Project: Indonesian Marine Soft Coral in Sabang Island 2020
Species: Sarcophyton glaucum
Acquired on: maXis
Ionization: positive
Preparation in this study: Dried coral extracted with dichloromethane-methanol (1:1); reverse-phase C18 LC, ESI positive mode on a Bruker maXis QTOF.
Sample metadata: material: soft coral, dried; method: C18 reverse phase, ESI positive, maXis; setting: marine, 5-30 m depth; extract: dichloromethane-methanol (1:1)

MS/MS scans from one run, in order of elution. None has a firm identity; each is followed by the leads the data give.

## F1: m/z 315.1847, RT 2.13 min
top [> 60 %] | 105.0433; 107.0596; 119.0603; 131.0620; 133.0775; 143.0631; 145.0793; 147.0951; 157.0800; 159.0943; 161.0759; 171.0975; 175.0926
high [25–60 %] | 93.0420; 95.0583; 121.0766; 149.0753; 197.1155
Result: Low-mass fragments fit 119.0603 C7H7N2+.

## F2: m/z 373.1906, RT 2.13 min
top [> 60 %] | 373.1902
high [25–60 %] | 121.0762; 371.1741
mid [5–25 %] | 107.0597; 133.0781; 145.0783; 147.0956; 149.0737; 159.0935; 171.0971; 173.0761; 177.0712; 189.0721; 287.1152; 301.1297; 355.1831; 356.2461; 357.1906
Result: Unassigned.

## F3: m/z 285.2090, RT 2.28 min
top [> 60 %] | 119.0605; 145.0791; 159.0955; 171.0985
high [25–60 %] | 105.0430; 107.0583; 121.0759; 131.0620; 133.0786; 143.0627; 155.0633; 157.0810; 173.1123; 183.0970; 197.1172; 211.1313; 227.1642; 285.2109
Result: Low-mass fragments fit 119.0605 C7H7N2+.

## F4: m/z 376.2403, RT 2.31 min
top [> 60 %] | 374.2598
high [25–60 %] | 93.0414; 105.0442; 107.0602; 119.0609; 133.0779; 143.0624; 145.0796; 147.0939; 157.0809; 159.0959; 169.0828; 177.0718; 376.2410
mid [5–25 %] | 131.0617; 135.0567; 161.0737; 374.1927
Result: Low-mass fragments fit 119.0609 C7H7N2+, 107.0602 C6H7N2+, 105.0442 C6H5N2+.

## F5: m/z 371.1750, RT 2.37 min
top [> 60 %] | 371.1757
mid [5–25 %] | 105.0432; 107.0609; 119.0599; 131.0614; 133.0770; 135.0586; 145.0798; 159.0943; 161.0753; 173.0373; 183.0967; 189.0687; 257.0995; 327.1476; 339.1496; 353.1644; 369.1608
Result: Precursor loses H2O to 353.1644. Low-mass fragments fit 119.0599 C7H7N2+, 107.0609 C6H7N2+.

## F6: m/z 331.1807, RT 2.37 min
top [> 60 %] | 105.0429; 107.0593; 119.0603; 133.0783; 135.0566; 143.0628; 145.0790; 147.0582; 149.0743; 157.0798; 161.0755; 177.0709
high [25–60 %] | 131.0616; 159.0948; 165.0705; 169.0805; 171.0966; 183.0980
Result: Low-mass fragments fit 165.0705 C13H9+, 119.0603 C7H7N2+.

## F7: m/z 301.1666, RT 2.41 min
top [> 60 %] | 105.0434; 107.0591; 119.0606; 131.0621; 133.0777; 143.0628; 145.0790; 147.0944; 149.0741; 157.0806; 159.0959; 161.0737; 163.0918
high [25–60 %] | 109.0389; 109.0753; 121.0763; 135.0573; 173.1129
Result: Low-mass fragments fit 119.0606 C7H7N2+.

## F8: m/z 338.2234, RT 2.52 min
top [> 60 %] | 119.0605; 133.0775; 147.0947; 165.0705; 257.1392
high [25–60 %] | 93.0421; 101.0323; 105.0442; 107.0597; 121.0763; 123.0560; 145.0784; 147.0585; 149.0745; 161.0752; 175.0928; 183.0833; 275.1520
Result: Low-mass fragments fit 119.0605 C7H7N2+, 105.0442 C6H5N2+.

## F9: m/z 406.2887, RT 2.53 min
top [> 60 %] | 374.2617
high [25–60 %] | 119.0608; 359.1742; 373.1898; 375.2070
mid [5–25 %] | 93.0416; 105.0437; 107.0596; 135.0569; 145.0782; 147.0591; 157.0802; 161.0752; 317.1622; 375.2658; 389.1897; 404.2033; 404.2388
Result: Precursor loses CH4O to 374.2617. Low-mass fragments fit 119.0608 C7H7N2+.

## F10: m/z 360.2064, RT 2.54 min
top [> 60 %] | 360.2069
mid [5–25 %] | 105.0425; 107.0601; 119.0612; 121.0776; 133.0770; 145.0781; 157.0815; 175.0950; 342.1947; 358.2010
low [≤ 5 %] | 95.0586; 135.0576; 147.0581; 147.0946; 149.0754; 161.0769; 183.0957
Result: Precursor loses H2O to 342.1947. Low-mass fragments fit 107.0601 C6H7N2+.

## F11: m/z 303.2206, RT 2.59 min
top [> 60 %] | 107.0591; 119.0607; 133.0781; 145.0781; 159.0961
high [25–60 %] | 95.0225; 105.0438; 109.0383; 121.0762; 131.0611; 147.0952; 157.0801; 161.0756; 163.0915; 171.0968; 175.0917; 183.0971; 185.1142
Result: Unassigned.

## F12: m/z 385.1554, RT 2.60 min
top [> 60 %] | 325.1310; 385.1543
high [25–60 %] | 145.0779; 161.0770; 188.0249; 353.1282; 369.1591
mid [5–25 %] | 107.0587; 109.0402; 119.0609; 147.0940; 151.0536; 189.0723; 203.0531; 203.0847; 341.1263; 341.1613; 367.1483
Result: Precursor loses CH4O to 353.1282. Low-mass fragments fit 119.0609 C7H7N2+.

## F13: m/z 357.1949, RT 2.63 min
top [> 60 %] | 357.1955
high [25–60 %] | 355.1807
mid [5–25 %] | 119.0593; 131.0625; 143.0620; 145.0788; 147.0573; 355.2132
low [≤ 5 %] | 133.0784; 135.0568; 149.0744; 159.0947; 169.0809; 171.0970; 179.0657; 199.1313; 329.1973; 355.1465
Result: Unknown.

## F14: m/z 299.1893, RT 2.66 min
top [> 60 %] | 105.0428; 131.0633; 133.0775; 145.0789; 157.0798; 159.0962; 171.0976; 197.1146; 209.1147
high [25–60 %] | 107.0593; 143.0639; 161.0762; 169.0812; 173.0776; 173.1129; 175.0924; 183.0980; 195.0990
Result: No annotation.

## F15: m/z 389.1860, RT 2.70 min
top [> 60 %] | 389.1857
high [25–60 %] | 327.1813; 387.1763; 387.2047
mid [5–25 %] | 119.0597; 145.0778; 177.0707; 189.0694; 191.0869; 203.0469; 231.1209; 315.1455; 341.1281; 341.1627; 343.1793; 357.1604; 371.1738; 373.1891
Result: Precursor loses H2O to 371.1738, CH2O2 to 343.1793.
